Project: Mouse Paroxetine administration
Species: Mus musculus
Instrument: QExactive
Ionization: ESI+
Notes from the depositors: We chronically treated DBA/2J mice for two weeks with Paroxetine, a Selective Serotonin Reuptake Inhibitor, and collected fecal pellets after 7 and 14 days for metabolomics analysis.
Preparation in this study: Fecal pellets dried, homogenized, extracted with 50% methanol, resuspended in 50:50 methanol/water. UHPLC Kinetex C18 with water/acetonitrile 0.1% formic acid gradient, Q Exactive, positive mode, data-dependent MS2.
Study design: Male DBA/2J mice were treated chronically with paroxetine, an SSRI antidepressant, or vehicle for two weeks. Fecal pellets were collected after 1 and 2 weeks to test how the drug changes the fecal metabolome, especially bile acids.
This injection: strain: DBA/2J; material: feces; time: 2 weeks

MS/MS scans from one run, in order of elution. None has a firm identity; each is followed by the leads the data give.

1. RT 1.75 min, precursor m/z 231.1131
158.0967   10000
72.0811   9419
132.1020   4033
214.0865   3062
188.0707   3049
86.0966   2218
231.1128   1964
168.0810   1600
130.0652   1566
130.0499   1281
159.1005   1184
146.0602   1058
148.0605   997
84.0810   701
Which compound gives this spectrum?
Likely Tetrahydroharman-3-carboxylic acid, CC1NC(C(=O)O)Cc2c1[nH]c1ccccc21 (C13H14N2O2, [M+H]+). Class: Harmala alkaloids. Estimated probability 0.89.
Candidates for C13H14N2O2 [M+H]+, with the chance of each: Tetrahydroharman-3-carboxylic acid, CC1NC(C(=O)O)Cc2c1[nH]c1ccccc21, p=89%; not listed, p=11%

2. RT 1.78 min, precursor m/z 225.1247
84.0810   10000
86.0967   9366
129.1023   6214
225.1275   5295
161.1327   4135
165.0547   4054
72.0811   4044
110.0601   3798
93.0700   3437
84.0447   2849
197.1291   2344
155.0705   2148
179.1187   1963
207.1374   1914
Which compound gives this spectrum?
Ion formula probably C11H17N2O3+. Estimated probability 0.69.

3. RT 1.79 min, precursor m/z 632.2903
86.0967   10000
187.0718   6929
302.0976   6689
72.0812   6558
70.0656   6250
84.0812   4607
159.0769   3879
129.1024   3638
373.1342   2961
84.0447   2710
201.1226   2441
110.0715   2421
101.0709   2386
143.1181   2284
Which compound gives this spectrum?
Small ions: 101.0709 C4H9N2O+, 86.0967 C5H12N+, 84.0812 C5H10N+, 84.0447 C4H6NO+, 72.0812 C4H10N+, 70.0656 C4H8N+.

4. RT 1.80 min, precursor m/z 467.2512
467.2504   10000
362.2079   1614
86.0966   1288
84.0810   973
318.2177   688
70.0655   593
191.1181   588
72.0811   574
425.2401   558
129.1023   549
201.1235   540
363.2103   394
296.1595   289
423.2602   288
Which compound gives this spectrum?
Ion formula probably C22H35N4O7+. Estimated probability 0.74.

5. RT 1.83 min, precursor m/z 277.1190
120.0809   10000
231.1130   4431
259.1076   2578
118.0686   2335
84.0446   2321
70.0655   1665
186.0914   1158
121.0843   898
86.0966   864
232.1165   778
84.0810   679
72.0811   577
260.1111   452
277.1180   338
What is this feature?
[M+H]+ of C14H16N2O4; a weak lead is 3-(5-benzyl-3,6-dioxopiperazin-2-yl)propanoic acid, O=C(O)CCC1NC(=O)C(Cc2ccccc2)NC1=O or something close to it. Class: Carboxylic acids and derivatives. Estimated probability 0.66.
Candidates for C14H16N2O4 [M+H]+, with the chance of each: 3-(5-benzyl-3,6-dioxopiperazin-2-yl)propanoic acid, O=C(O)CCC1NC(=O)C(Cc2ccccc2)NC1=O, p=66%; not listed, p=34%

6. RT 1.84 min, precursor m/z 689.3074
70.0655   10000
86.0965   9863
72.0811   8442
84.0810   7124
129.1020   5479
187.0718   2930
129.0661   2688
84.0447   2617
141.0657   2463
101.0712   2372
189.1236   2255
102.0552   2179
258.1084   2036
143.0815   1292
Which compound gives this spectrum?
Likely formula C27H44N8O13 ([M+H]+, ion C27H45N8O13+). Estimated probability 0.86.

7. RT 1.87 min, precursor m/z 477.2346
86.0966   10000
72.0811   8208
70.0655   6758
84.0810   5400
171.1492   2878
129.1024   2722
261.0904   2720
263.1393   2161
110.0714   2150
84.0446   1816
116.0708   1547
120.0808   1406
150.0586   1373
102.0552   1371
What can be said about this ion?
Small ions: 116.0708 C5H10NO2+, 102.0552 C4H8NO2+, 86.0966 C5H12N+, 84.0810 C5H10N+, 84.0446 C4H6NO+, 72.0811 C4H10N+, 70.0655 C4H8N+.

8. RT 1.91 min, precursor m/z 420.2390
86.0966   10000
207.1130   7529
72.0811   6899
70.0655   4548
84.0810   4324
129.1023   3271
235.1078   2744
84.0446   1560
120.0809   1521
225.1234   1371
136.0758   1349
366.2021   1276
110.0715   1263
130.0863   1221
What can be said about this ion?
Small ions: 86.0966 C5H12N+, 84.0810 C5H10N+, 84.0446 C4H6NO+, 72.0811 C4H10N+, 70.0655 C4H8N+.

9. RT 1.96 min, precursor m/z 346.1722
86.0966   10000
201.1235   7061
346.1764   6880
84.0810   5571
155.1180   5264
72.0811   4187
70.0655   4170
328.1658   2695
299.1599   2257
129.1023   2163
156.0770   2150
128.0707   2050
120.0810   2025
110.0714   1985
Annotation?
Small ions: 86.0966 C5H12N+, 84.0810 C5H10N+, 72.0811 C4H10N+, 70.0655 C4H8N+.

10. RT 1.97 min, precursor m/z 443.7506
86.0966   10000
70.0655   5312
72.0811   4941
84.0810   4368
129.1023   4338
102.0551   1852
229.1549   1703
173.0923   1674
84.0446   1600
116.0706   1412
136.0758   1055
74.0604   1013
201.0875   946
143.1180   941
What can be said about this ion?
Small ions: 116.0706 C5H10NO2+, 102.0551 C4H8NO2+, 86.0966 C5H12N+, 84.0810 C5H10N+, 84.0446 C4H6NO+, 74.0604 C3H8NO+, 72.0811 C4H10N+, 70.0655 C4H8N+.

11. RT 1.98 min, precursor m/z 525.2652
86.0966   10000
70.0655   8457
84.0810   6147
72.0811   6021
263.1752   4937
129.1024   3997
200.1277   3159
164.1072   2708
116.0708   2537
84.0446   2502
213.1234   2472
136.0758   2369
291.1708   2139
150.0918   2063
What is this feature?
Ranked ion formulas (unconfirmed): C22H41N2O12+ (92% of fragment height). Small ions: 116.0708 C5H10NO2+, 86.0966 C5H12N+, 84.0810 C5H10N+, 84.0446 C4H6NO+, 72.0811 C4H10N+, 70.0655 C4H8N+.

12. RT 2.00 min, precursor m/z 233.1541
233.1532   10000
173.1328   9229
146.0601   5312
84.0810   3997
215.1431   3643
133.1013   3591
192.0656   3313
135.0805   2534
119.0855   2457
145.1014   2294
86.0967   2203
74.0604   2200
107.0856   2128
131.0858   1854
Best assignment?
Losses from the precursor: H2O to 215.1431, C2H4O2 to 173.1328. Small ions: 173.1328 C13H17+, 145.1014 C11H13+, 133.1013 C10H13+, 131.0858 C10H11+, 119.0855 C9H11+, 107.0856 C8H11+, 86.0967 C5H12N+, 84.0810 C5H10N+.

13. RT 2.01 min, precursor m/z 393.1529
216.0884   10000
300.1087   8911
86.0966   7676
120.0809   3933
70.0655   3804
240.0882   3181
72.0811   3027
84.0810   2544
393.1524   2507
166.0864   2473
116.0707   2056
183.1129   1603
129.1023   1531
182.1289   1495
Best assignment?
Tentatively COC(=O)NC(C(=O)OC)C(O)Cc1c(C)nc2n(C)c3nc[nH]c3c(=O)n12 (C16H20N6O6, [M+H]+). Estimated probability 0.52.
Candidates for C16H20N6O6 [M+H]+, with the chance of each: COC(=O)NC(C(=O)OC)C(O)Cc1c(C)nc2n(C)c3nc[nH]c3c(=O)n12, p=52%; not listed, p=48%

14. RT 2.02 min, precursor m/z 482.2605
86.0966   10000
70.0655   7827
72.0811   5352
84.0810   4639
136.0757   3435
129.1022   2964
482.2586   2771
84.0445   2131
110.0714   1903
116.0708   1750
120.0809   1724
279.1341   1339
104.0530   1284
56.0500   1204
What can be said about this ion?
Likely formula C20H37N5O7 ([M+Na]+, ion C20H37N5NaO7+). This ion alone may not settle the call. Estimated probability 0.89.

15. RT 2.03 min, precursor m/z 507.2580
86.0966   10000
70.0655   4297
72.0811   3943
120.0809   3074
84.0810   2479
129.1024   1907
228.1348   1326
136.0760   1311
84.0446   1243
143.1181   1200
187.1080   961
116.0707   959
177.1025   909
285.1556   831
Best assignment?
Small ions: 116.0707 C5H10NO2+, 86.0966 C5H12N+, 84.0810 C5H10N+, 84.0446 C4H6NO+, 72.0811 C4H10N+, 70.0655 C4H8N+.
